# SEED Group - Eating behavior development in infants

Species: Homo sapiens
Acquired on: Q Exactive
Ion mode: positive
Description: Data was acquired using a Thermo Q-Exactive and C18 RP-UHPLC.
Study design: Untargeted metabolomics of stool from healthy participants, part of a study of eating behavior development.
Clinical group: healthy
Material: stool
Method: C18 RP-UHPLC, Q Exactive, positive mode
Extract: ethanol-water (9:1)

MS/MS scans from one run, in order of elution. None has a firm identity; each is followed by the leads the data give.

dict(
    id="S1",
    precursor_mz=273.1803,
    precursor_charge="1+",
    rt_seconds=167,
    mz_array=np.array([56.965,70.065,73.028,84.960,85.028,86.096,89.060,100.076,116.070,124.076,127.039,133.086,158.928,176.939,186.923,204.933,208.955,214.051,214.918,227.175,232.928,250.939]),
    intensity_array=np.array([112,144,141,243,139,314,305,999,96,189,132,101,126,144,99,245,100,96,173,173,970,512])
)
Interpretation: Best ion formula, uncertain: C13H25N2O4+. Class: Carboxylic acids and derivatives.
Fragment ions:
- 227.175 = C12H23N2O2+ (CH2O2 lost)
- 127.039 = C6H7O3+
- 124.076 = C7H10NO+
- 116.070 = C5H10NO2+
- 100.076 = C5H10NO+
- 89.060 = C4H9O2+
- 86.096 = C5H12N+
- 85.028 = C4H5O2+
- 73.028 = C3H5O2+
- 70.065 = C4H8N+

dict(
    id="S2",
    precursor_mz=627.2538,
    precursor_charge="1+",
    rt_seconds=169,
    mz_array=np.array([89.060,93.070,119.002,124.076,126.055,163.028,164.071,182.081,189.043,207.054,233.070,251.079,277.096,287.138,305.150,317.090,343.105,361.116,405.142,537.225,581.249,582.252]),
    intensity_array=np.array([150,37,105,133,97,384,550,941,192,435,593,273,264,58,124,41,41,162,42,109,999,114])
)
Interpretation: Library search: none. No formula scored well. Precursor loses CH2O2 to 581.249. By mass alone: 126.055 C6H8NO2+, 124.076 C7H10NO+, 89.060 C4H9O2+. Commonly read as 89.060 (polyethylene glycol unit), though other structures fit.

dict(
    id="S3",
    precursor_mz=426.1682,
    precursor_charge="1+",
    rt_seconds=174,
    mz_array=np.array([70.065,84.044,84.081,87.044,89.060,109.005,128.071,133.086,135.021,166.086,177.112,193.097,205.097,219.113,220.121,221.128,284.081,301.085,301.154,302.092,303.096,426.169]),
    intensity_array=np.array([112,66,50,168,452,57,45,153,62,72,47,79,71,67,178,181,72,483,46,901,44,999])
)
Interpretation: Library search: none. Formula candidates: C19H28N3O6S+ (score 0.36, explains 93%). By mass alone: 89.060 C4H9O2+, 87.044 C4H7O2+, 84.081 C5H10N+, 84.044 C4H6NO+, 70.065 C4H8N+. Commonly read as 89.060 (polyethylene glycol unit), though other structures fit.

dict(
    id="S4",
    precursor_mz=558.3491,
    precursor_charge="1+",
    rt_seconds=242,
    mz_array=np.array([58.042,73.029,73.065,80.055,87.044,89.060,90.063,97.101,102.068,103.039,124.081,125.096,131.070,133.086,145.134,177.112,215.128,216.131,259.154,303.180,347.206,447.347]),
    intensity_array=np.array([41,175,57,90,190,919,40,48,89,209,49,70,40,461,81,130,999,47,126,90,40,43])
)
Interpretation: Ion C25H52NO12+, likely [M+NH4]+ of C25H48O12; structure open.
Fragment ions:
- 303.180 = C15H27O6+
- 259.154 = C13H23O5+
- 215.128 = C11H19O4+
- 177.112 = C8H17O4+
- 125.096 = C8H13O+
- 103.039 = C4H7O3+
- 97.101 = C7H13+
- 89.060 = C4H9O2+
- 87.044 = C4H7O2+
- 73.065 = C4H9O+
- 73.029 = C3H5O2+

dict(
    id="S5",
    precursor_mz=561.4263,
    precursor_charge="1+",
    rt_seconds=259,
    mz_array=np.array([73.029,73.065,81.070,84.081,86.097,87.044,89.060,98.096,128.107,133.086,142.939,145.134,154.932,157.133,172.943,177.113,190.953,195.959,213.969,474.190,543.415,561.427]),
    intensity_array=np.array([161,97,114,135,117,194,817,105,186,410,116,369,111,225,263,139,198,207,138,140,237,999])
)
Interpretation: Best ion formula, uncertain: C33H57N2O5+.
Fragment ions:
- 561.427 = precursor
- 543.415 = C33H55N2O4+ (H2O lost)
- 157.133 = C8H17N2O+
- 145.134 = C7H17N2O+
- 128.107 = C7H14NO+
- 98.096 = C6H12N+
- 87.044 = C4H7O2+
- 86.097 = C5H12N+
- 84.081 = C5H10N+
- 81.070 = C6H9+
- 73.065 = C4H9O+
- 73.029 = C3H5O2+

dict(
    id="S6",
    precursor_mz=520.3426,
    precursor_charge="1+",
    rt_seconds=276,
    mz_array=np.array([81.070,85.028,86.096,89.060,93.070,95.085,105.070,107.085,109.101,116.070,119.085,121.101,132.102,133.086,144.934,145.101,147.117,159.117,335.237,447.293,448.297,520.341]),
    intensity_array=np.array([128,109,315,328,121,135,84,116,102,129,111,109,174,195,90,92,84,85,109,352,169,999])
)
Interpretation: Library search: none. No formula scored well. By mass alone: 159.117 C12H15+, 147.117 C11H15+, 145.101 C11H13+, 132.102 C6H14NO2+, 121.101 C9H13+, 119.085 C9H11+, 116.070 C5H10NO2+, 109.101 C8H13+, 107.085 C8H11+, 105.070 C8H9+, 95.085 C7H11+, 93.070 C7H9+, 89.060 C4H9O2+, 86.096 C5H12N+, 85.028 C4H5O2+, 81.070 C6H9+. Commonly read as 89.060 (polyethylene glycol unit), 86.096 (leucine or isoleucine immonium), though other structures fit.

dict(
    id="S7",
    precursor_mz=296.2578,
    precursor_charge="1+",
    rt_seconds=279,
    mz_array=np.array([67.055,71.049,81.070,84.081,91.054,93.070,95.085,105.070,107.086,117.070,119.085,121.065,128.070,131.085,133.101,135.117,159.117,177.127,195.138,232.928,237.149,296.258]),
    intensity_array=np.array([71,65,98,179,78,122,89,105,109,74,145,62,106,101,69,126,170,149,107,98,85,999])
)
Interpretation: Best ion formula, uncertain: C18H34NO2+.
Fragment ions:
- 296.258 = precursor
- 195.138 = C12H19O2+
- 159.117 = C12H15+
- 135.117 = C10H15+
- 131.085 = C10H11+
- 128.070 = C6H10NO2+
- 121.065 = C8H9O+
- 119.085 = C9H11+
- 117.070 = C9H9+
- 107.086 = C8H11+
- 105.070 = C8H9+
- 95.085 = C7H11+
- 93.070 = C7H9+
- 91.054 = C7H7+
- 84.081 = C5H10N+
- 81.070 = C6H9+
- 71.049 = C4H7O+
- 67.055 = C5H7+

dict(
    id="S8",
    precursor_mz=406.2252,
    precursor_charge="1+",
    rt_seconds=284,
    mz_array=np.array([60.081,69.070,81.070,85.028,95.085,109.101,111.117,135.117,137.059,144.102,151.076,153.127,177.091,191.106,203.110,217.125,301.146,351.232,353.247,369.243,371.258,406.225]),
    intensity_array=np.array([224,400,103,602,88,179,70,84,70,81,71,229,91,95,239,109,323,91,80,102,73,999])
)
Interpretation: Best ion formula, uncertain: C19H36NO6S+.
Fragment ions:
- 406.225 = precursor
- 301.146 = C15H25O4S+
- 217.125 = C11H21O2S+
- 203.110 = C10H19O2S+
- 191.106 = C12H15O2+
- 177.091 = C11H13O2+
- 153.127 = C10H17O+
- 151.076 = C9H11O2+
- 144.102 = C7H14NO2+
- 137.059 = C8H9O2+
- 135.117 = C10H15+
- 111.117 = C8H15+
- 109.101 = C8H13+
- 95.085 = C7H11+
- 85.028 = C4H5O2+
- 81.070 = C6H9+
- 69.070 = C5H9+
- 60.081 = C3H10N+

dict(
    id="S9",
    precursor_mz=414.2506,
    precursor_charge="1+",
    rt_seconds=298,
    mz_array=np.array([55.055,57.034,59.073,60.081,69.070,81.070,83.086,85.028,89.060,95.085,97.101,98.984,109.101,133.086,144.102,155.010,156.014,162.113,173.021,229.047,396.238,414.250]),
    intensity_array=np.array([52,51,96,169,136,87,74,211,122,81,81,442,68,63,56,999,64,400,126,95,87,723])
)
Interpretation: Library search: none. No formula scored well. By mass alone: 162.113 C7H16NO3+, 144.102 C7H14NO2+, 109.101 C8H13+, 97.101 C7H13+, 95.085 C7H11+, 89.060 C4H9O2+, 85.028 C4H5O2+, 83.086 C6H11+, 81.070 C6H9+, 69.070 C5H9+, 60.081 C3H10N+, 57.034 C3H5O+, 55.055 C4H7+. Commonly read as 85.028 (the acylcarnitine marker), though other structures fit.

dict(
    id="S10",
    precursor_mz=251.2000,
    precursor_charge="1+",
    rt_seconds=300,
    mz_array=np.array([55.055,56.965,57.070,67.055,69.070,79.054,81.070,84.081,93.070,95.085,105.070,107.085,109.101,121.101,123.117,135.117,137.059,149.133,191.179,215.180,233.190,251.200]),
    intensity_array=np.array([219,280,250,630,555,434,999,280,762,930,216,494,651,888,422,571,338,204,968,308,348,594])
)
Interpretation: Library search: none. No formula scored well. Precursor loses H2O to 233.190, 2 H2O to 215.180, C2H4O2 to 191.179. By mass alone: 149.133 C11H17+, 135.117 C10H15+, 123.117 C9H15+, 121.101 C9H13+, 109.101 C8H13+, 107.085 C8H11+, 105.070 C8H9+, 95.085 C7H11+, 93.070 C7H9+, 81.070 C6H9+, 79.054 C6H7+, 69.070 C5H9+, 67.055 C5H7+, 57.070 C4H9+, 55.055 C4H7+.

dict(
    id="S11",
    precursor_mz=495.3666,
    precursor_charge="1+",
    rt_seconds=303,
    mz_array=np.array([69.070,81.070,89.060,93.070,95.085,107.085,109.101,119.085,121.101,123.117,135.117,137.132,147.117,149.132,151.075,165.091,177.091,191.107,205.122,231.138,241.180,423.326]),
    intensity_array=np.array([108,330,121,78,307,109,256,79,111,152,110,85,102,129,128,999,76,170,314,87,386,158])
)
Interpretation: Ion C29H51O6+, likely [M+H]+ of C29H50O6; structure open. Class: Prenol lipids.
Fragment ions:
- 423.326 = C29H43O2+ (H8O4 lost)
- 241.180 = C14H25O3+
- 231.138 = C15H19O2+
- 205.122 = C13H17O2+
- 191.107 = C12H15O2+
- 177.091 = C11H13O2+
- 165.091 = C10H13O2+
- 151.075 = C9H11O2+
- 149.132 = C11H17+
- 147.117 = C11H15+
- 137.132 = C10H17+
- 135.117 = C10H15+
- 123.117 = C9H15+
- 121.101 = C9H13+
- 119.085 = C9H11+
- 109.101 = C8H13+
- 107.085 = C8H11+
- 95.085 = C7H11+
- 93.070 = C7H9+
- 81.070 = C6H9+
- 69.070 = C5H9+

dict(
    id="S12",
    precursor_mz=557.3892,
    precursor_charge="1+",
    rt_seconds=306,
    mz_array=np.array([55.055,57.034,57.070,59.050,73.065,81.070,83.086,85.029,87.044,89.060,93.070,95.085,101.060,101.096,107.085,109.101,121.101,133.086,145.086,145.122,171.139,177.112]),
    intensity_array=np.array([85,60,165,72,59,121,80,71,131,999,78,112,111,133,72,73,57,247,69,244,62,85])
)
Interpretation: Best ion formula, uncertain: C27H57O11+.
Fragment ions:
- 177.112 = C8H17O4+
- 171.139 = C10H19O2+
- 145.122 = C8H17O2+
- 145.086 = C7H13O3+
- 121.101 = C9H13+
- 109.101 = C8H13+
- 107.085 = C8H11+
- 101.096 = C6H13O+
- 101.060 = C5H9O2+
- 95.085 = C7H11+
- 93.070 = C7H9+
- 89.060 = C4H9O2+
- 87.044 = C4H7O2+
- 85.029 = C4H5O2+
- 83.086 = C6H11+
- 81.070 = C6H9+
- 73.065 = C4H9O+
- 59.050 = C3H7O+
- 57.070 = C4H9+
- 57.034 = C3H5O+
- 55.055 = C4H7+
Possible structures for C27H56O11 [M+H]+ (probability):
- CCCCCCCOCCOCCOCCOCCOCCOCCOCCOCCOCCOCCO 0.21
- other 0.79

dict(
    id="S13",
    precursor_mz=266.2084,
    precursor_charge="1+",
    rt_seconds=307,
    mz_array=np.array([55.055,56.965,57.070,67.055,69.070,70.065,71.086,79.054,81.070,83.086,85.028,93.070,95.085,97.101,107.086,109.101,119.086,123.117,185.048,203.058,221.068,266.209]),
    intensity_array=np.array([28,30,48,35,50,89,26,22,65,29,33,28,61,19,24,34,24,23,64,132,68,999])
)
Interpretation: Ion formula C14H29NNaO2+; adduct and structure open. Class: Carboxylic acids and derivatives. This ion alone may not settle the call.
Fragment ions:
- 266.209 = precursor
- 123.117 = C9H15+
- 119.086 = C9H11+
- 109.101 = C8H13+
- 107.086 = C8H11+
- 97.101 = C7H13+
- 95.085 = C7H11+
- 93.070 = C7H9+
- 85.028 = C4H5O2+
- 83.086 = C6H11+
- 81.070 = C6H9+
- 79.054 = C6H7+
- 71.086 = C5H11+
- 70.065 = C4H8N+
- 69.070 = C5H9+
- 67.055 = C5H7+
- 57.070 = C4H9+
- 55.055 = C4H7+

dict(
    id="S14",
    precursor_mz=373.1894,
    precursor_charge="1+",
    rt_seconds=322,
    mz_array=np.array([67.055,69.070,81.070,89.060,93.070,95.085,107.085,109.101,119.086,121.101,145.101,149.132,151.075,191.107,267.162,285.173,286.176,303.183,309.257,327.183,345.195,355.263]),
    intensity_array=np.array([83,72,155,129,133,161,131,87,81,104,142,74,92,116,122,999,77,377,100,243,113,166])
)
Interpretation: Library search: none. No formula scored well. Precursor loses CO to 345.195. By mass alone: 149.132 C11H17+, 145.101 C11H13+, 121.101 C9H13+, 119.086 C9H11+, 109.101 C8H13+, 107.085 C8H11+, 95.085 C7H11+, 93.070 C7H9+, 89.060 C4H9O2+, 81.070 C6H9+, 69.070 C5H9+, 67.055 C5H7+.

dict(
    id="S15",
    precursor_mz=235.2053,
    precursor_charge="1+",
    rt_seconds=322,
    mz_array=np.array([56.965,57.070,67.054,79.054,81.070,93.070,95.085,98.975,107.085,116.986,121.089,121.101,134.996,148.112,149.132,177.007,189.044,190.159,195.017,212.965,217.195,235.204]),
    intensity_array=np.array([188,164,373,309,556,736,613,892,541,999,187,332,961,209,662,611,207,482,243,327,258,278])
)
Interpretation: Best ion formula, uncertain: C16H27O+. Much of the strong signal is not assigned to this ion.

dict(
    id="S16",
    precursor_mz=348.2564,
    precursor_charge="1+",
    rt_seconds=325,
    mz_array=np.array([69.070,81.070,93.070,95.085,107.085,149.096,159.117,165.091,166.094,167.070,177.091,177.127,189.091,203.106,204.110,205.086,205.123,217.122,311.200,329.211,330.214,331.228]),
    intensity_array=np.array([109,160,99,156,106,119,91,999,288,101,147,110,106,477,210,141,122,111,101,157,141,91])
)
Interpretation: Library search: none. No formula scored well. By mass alone: 107.085 C8H11+, 95.085 C7H11+, 93.070 C7H9+, 81.070 C6H9+, 69.070 C5H9+.

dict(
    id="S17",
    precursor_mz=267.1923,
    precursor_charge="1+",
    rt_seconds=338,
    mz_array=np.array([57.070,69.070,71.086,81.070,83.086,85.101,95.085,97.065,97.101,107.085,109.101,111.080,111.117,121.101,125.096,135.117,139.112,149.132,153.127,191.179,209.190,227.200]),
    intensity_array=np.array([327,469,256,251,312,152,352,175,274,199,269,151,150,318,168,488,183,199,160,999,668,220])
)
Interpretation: Ion C14H28NaO3+, likely [M+Na]+ of C14H28O3; structure open. This ion alone may not settle the call.
Fragment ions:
- 227.200 = C14H27O2+ (HNaO lost)
- 209.190 = C14H25O+ (H3NaO2 lost)
- 191.179 = C14H23+ (H5NaO3 lost)
- 153.127 = C10H17O+
- 149.132 = C11H17+
- 139.112 = C9H15O+
- 135.117 = C10H15+
- 125.096 = C8H13O+
- 121.101 = C9H13+
- 111.117 = C8H15+
- 111.080 = C7H11O+
- 109.101 = C8H13+
- 107.085 = C8H11+
- 97.101 = C7H13+
- 97.065 = C6H9O+
- 95.085 = C7H11+
- 85.101 = C6H13+
- 83.086 = C6H11+
- 81.070 = C6H9+
- 71.086 = C5H11+
- 69.070 = C5H9+
- 57.070 = C4H9+

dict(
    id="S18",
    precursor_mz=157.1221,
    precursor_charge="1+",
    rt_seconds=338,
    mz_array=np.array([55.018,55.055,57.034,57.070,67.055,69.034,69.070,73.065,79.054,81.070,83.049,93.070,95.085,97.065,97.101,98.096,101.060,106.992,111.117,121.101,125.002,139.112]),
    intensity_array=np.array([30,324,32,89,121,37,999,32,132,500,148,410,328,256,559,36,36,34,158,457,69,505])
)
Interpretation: Tentatively Delta-nonalactone, CCCCC1CCCC(=O)O1 or a related isomer (C9H16O2, [M+H]+). Class: Lactones.
Fragment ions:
- 139.112 = C9H15O+ (H2O lost)
- 121.101 = C9H13+ (2 H2O lost)
- 111.117 = C8H15+ (CH2O2 lost)
- 97.101 = C7H13+ (C2H4O2 lost)
- 97.065 = C6H9O+ (C3H8O lost)
- 95.085 = C7H11+ (C2H6O2 lost)
- 93.070 = C7H9+ (C2H8O2 lost)
- 83.049 = C5H7O+ (C4H10O lost)
- 81.070 = C6H9+ (C3H8O2 lost)
- 79.054 = C6H7+ (C3H10O2 lost)
- 69.070 = C5H9+ (C4H8O2 lost)
- 67.055 = C5H7+ (C4H10O2 lost)
- 57.070 = C4H9+
- 55.055 = C4H7+
Possible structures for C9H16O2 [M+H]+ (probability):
- Delta-nonalactone, CCCCC1CCCC(=O)O1 0.28
- -Nonanolactone, CCCCCC1CCC(=O)O1 0.14
- 3-Methyl-4-octanolide, CCCCC1OC(=O)CC1C 0.05
- 4-Hydroxynonenal, CCCCCC(O)C=CC=O 0.03
- other 0.50

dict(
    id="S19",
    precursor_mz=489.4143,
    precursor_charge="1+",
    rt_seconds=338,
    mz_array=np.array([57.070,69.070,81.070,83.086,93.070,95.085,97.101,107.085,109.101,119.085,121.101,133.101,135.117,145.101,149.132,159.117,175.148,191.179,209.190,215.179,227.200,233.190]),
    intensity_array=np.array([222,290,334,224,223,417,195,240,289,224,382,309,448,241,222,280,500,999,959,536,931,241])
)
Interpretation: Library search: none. Formula candidates: C28H57O6+ (score 0.88, explains 100%). If right, neutral C28H56O6, [M+H]+. Under C28H57O6+: assigned ions: 233.190 C16H25O+, 227.200 C14H27O2+, 215.179 C16H23+, 209.190 C14H25O+, 191.179 C14H23+, 175.148 C13H19+, 159.117 C12H15+, 149.132 C11H17+, 145.101 C11H13+, 135.117 C10H15+, 121.101 C9H13+, 119.085 C9H11+, 109.101 C8H13+, 107.085 C8H11+, 97.101 C7H13+, 95.085 C7H11+, 93.070 C7H9+, 83.086 C6H11+, 81.070 C6H9+, 69.070 C5H9+, 57.070 C4H9+.

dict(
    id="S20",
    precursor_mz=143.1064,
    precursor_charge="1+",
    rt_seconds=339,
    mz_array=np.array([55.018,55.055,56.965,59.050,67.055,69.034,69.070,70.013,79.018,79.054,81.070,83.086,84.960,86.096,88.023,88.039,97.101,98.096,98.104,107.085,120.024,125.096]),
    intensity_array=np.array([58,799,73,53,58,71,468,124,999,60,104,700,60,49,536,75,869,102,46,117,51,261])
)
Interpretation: Ion C8H15O2+, likely [M+H]+ of C8H14O2; structure open.
Fragment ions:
- 125.096 = C8H13O+ (H2O lost)
- 107.085 = C8H11+ (2 H2O lost)
- 97.101 = C7H13+ (CH2O2 lost)
- 83.086 = C6H11+ (C2H4O2 lost)
- 81.070 = C6H9+ (C2H6O2 lost)
- 79.054 = C6H7+ (C2H8O2 lost)
- 69.070 = C5H9+ (C3H6O2 lost)
- 69.034 = C4H5O+ (C4H10O lost)
- 67.055 = C5H7+ (C3H8O2 lost)
- 59.050 = C3H7O+ (C5H8O lost)
- 55.055 = C4H7+ (C4H8O2 lost)
- 55.018 = C3H3O+ (C5H12O lost)

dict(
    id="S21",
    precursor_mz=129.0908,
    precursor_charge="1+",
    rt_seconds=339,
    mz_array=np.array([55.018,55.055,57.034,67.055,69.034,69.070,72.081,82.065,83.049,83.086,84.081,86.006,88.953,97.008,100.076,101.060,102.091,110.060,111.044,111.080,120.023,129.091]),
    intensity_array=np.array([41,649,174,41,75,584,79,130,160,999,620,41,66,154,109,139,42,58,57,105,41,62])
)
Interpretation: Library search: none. No formula scored well. Precursor loses C2H4 to 101.060, CH2O2 to 83.086, C2H6O to 83.049, C2H4O2 to 69.070. By mass alone: 111.080 C7H11O+, 101.060 C5H9O2+, 100.076 C5H10NO+, 84.081 C5H10N+, 83.086 C6H11+, 83.049 C5H7O+, 82.065 C5H8N+, 72.081 C4H10N+, 69.070 C5H9+, 69.034 C4H5O+, 57.034 C3H5O+, 55.055 C4H7+. Commonly read as 84.081 (lysine or pipecolate immonium), though other structures fit.

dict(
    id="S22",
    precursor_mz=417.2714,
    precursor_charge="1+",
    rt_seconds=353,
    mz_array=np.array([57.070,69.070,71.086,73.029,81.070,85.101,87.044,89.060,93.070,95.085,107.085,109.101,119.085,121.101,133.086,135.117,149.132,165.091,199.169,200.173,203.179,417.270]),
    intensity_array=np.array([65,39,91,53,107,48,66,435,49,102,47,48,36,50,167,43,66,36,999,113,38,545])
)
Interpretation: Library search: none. No formula scored well. By mass alone: 149.132 C11H17+, 121.101 C9H13+, 95.085 C7H11+, 89.060 C4H9O2+, 87.044 C4H7O2+, 81.070 C6H9+, 73.029 C3H5O2+, 71.086 C5H11+, 57.070 C4H9+. Commonly read as 89.060 (polyethylene glycol unit), though other structures fit.
